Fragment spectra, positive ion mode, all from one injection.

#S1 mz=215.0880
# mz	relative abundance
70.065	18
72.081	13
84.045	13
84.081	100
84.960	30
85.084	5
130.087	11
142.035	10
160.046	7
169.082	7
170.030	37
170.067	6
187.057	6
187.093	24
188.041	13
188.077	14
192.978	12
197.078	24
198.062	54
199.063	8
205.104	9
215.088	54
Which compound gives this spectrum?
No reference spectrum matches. No confident formula. Neutral losses: NH3 to 198.062, H2O to 197.078, CO to 187.093, C2H7N to 170.030. Retention time: 13 s.

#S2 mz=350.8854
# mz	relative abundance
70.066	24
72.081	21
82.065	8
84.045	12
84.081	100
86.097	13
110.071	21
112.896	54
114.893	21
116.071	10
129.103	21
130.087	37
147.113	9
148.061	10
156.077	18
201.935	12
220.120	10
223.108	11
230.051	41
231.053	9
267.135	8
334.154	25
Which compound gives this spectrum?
Reads as inorganic or metal-containing ion. A better scan would help confirm this. Confidence 0.78. Retention time: 15 s.

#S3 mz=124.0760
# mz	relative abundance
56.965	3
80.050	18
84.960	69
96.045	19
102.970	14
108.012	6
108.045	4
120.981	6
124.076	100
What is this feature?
The ion is C7H10NO+. A better scan would help confirm this. Retention time: 16 s.

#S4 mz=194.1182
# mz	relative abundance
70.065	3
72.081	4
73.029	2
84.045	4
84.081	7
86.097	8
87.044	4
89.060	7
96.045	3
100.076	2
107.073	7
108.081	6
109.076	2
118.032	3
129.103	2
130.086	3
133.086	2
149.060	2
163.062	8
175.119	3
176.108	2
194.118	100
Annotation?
C11H16NO2+; most likely C11H15NO2 as [M+H]+. No structure assigned. Confidence 0.74. Retention time: 19 s.
Assigned peaks: 194.118 precursor; 176.108 C11H14NO+ (loss of H2O); 149.060 C9H9O2+ (loss of C2H7N); 130.086 C6H12NO2+ (loss of C5H4); 108.081 C7H10N+ (loss of C4H6O2); 107.073 C7H9N+•; 100.076 C5H10NO+ (loss of C6H6O); 96.045 C5H6NO+ (loss of C6H10O); 87.044 C4H7O2+; 86.097 C5H12N+; 84.081 C5H10N+; 84.045 C4H6NO+; 73.029 C3H5O2+; 72.081 C4H10N+; 70.065 C4H8N+

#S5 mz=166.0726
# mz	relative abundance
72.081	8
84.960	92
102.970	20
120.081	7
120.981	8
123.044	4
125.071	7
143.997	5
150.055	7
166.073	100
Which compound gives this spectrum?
Tentative composition C6H8N5O+. A better scan would help confirm this. Retention time: 17 s.

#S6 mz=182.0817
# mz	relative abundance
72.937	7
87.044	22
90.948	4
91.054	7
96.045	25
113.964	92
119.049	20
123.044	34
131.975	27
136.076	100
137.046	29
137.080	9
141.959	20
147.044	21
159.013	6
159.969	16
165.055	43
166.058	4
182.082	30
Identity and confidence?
Likely Tyrosine, NC(Cc1ccc(O)cc1)C(=O)O (C9H11NO3, [M+H]+). Likely class: Carboxylic acids and derivatives. Confidence 0.79. Retention time: 16 s.
Candidates for C9H11NO3 [M+H]+, with the chance of each: Tyrosine, NC(Cc1ccc(O)cc1)C(=O)O: 0.79; none of these: 0.21
Assigned peaks: 182.082 precursor; 165.055 C9H9O3+ (loss of NH3); 147.044 C9H7O2+ (loss of H2O + NH3); 136.076 C8H10NO+ tyrosine immonium; 123.044 C7H7O2+ (loss of C2H5NO); 119.049 C8H7O+ (loss of CH5NO2); 96.045 C5H6NO+ (loss of C4H6O2); 91.054 C7H7+ benzyl/tropylium; 87.044 C4H7O2+ (loss of C5H5NO)

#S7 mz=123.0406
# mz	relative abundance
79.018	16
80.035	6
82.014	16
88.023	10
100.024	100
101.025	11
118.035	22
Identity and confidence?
Reads as magnesium adduct ion (MgC4H7N2O+). Confidence 0.60. Retention time: 13 s.

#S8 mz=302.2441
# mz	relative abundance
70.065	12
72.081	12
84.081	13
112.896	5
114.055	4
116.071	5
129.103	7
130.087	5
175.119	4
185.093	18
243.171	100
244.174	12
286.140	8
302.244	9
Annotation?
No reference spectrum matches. Formula candidates: C15H32N3O3+, score 0.26. Neutral losses: C3H9N to 243.171. Small ions: 129.103 C6H13N2O+, 116.071 C5H10NO2+, 84.081 C5H10N+, 72.081 C4H10N+, 70.065 C4H8N+. Retention time: 15 s.

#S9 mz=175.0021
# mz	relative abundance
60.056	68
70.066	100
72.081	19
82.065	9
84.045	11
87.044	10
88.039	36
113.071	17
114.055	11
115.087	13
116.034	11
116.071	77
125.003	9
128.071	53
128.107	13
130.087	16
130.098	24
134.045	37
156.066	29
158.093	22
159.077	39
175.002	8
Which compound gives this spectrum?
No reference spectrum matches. No confident formula. Retention time: 18 s.

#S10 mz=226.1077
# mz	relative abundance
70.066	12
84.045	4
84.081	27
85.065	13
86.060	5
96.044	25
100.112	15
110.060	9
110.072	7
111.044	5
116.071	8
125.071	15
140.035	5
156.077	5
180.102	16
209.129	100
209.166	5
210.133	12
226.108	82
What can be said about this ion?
C11H16NO4+; most likely C11H15NO4 as [M+H]+. No structure assigned. Retention time: 20 s.

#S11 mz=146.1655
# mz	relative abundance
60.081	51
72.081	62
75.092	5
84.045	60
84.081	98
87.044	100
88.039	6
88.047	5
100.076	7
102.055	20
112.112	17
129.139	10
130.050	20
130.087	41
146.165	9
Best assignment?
The ion is C7H20N3+. Some main peaks are unassigned, so the spectrum may be mixed. Retention time: 14 s.

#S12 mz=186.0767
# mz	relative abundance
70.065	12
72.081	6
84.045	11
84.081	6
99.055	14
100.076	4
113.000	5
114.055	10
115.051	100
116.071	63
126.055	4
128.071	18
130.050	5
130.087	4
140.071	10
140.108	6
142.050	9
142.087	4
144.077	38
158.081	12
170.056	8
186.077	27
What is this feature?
The ion is C8H12NO4+. Retention time: 19 s.

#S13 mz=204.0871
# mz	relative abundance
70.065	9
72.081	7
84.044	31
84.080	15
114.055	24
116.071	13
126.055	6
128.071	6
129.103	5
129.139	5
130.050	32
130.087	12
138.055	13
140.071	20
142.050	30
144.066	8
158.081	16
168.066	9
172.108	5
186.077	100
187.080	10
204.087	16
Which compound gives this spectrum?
C8H14NO5+; most likely C8H13NO5 as [M+H]+. No structure assigned. Likely class: Carboxylic acids and derivatives. Confidence 0.84. Retention time: 17 s.
Assigned peaks: 204.087 precursor; 186.077 C8H12NO4+ (loss of H2O); 168.066 C8H10NO3+ (loss of 2 H2O); 158.081 C7H12NO3+ (loss of CH2O2); 144.066 C6H10NO3+ (loss of C2H4O2); 142.050 C6H8NO3+ (loss of C2H6O2); 140.071 C7H10NO2+ (loss of CH2O2 + H2O); 138.055 C7H8NO2+ (loss of CH6O3); 130.087 C6H12NO2+ (loss of C2H2O3); 130.050 C5H8NO3+ (loss of C3H6O2); 128.071 C6H10NO2+ (loss of C2H4O3); 126.055 C6H8NO2+ (loss of C2H6O3); 116.071 C5H10NO2+ (loss of C3H4O3); 114.055 C5H8NO2+ (loss of C3H6O3); 84.080 C5H10N+; 84.044 C4H6NO+; 72.081 C4H10N+; 70.065 C4H8N+

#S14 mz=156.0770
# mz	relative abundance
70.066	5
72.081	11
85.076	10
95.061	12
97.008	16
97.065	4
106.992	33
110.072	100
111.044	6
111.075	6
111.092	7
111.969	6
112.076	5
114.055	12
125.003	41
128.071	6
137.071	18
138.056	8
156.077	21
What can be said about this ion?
[M+H]+ of C6H9N3O2; best candidate, uncertain: histidine, NC(Cc1c[nH]cn1)C(=O)O. Confidence 0.55. Retention time: 18 s.
Candidates for C6H9N3O2 [M+H]+, with the chance of each: histidine, NC(Cc1c[nH]cn1)C(=O)O: 0.55; none of these: 0.45
Assigned peaks: 156.077 precursor; 114.055 C5H8NO2+ (loss of CH2N2); 110.072 C5H8N3+ (loss of CH2O2); 95.061 C5H7N2+ (loss of CH3NO2); 85.076 C4H9N2+ (loss of C2HNO2); 72.081 C4H10N+ (loss of C2N2O2); 70.066 C4H8N+ (loss of C2H2N2O2)

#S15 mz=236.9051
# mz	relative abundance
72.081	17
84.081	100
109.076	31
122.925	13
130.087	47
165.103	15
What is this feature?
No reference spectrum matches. No confident formula. Retention time: 14 s.

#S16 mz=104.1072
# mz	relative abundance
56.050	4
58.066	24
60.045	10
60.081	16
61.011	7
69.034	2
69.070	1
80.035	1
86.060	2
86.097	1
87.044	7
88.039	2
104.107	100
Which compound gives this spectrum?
Likely Choline, C[N+](C)(C)CCO (C5H14NO, [M]+). Confidence 0.84. Retention time: 15 s.
Candidates for C5H14NO [M]+, with the chance of each: Choline, C[N+](C)(C)CCO: 0.84; none of these: 0.16
Assigned peaks: 104.107 precursor; 86.097 C5H12N+ (loss of H2O); 69.070 C5H9+ (loss of H2O + NH3); 60.081 C3H10N+ protonated trimethylamine; 60.045 C2H6NO+ (loss of C3H8); 58.066 C3H8N+ dimethyliminium; 56.050 C3H6N+ (loss of C2H8O)

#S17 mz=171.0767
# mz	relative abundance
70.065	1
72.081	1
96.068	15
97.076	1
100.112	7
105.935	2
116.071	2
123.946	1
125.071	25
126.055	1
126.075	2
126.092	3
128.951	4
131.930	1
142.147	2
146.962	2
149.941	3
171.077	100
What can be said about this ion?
[M+H]+ of C7H10N2O3; best candidate, uncertain: 1-methyl-5-imidazolelactic acid, Cn1cncc1CC(O)C(=O)O. A better scan would help confirm this. Confidence 0.59. Retention time: 16 s.
Candidates for C7H10N2O3 [M+H]+, with the chance of each: 1-methyl-5-imidazolelactic acid, Cn1cncc1CC(O)C(=O)O: 0.59; none of these: 0.41
Assigned peaks: 171.077 precursor; 126.055 C6H8NO2+ (loss of CH3NO); 125.071 C6H9N2O+ (loss of CH2O2); 116.071 C5H10NO2+ (loss of C2HNO); 97.076 C5H9N2+ (loss of C2H2O3); 72.081 C4H10N+ (loss of C3HNO3); 70.065 C4H8N+

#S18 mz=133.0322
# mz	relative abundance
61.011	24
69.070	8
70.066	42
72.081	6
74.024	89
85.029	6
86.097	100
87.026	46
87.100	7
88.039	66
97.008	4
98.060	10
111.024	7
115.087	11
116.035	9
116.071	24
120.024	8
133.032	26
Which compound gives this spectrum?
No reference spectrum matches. No confident formula. Neutral losses: CH2O2 to 87.026. Small ions: 85.029 C4H5O2+, 69.070 C5H9+. Retention time: 17 s.

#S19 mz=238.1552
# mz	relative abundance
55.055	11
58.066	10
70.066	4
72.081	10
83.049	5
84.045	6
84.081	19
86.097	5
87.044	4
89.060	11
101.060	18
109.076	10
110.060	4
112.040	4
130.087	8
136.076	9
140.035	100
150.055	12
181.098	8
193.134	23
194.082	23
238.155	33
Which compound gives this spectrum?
Tentative composition C12H20N3O2+. A better scan would help confirm this. Confidence 0.70. Retention time: 20 s.
Candidates for C12H19N3O2 [M+H]+, with the chance of each: 2-amino-6-(pyridin-2-ylmethylamino)hexanoic acid, NC(CCCCNCc1ccccn1)C(=O)O: 0.18; 2-amino-6-(pyridin-3-ylmethylamino)hexanoic acid, NC(CCCCNCc1cccnc1)C(=O)O: 0.04; none of these: 0.78
Assigned peaks: 238.155 precursor; 193.134 C11H17N2O+ (loss of CH3NO); 181.098 C9H13N2O2+ (loss of C3H7N); 150.055 C8H8NO2+ (loss of C4H12N2); 136.076 C8H10NO+; 130.087 C6H12NO2+; 112.040 C5H6NO2+; 110.060 C6H8NO+; 109.076 C6H9N2+; 101.060 C5H9O2+; 87.044 C4H7O2+; 86.097 C5H12N+; 84.081 C5H10N+; 84.045 C4H6NO+; 83.049 C5H7O+; 72.081 C4H10N+; 70.066 C4H8N+; 58.066 C3H8N+; 55.055 C4H7+

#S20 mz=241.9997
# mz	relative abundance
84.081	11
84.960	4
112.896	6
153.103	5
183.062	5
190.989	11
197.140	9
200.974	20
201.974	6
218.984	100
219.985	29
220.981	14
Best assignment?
Reads as inorganic or metal-containing ion. A better scan would help confirm this. Confidence 0.78. Retention time: 13 s.

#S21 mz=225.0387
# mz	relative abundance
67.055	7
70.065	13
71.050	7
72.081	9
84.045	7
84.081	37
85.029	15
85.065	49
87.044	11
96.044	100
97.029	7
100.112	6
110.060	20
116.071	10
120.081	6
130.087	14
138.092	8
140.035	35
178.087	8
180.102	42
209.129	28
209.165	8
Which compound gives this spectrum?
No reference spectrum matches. No confident formula. Small ions: 97.029 C5H5O2+, 87.044 C4H7O2+, 85.065 C5H9O+, 85.029 C4H5O2+, 71.050 C4H7O+, 67.055 C5H7+. Retention time: 19 s.

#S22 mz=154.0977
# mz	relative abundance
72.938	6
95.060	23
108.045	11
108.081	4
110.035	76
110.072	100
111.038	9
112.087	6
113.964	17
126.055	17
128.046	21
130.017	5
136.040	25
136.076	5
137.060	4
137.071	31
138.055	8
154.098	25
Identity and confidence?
[M+H]+ of C7H11N3O; a weak lead is N-Acetylhistamine, CC(=O)NCCc1c[nH]cn1 or something close to it. Confidence 0.57. Retention time: 19 s.
Candidates for C7H11N3O [M+H]+, with the chance of each: N-Acetylhistamine, CC(=O)NCCc1c[nH]cn1: 0.49; none of these: 0.51
Assigned peaks: 154.098 precursor; 137.071 C7H9N2O+ (loss of NH3); 112.087 C5H10N3+ (loss of C2H2O); 110.072 C5H8N3+ (loss of C2H4O); 110.035 C4H4N3O+ (loss of C3H8); 108.045 C6H6NO+ (loss of CH6N2); 95.060 C5H7N2+ (loss of C2H5NO)

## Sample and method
Sample origin: Homo sapiens
MS platform: Q Exactive
Preparation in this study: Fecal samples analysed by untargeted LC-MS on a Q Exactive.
Clinical group: inflammatory bowel disease
Material: feces
Title: IBD Stool Samples Metabolomics
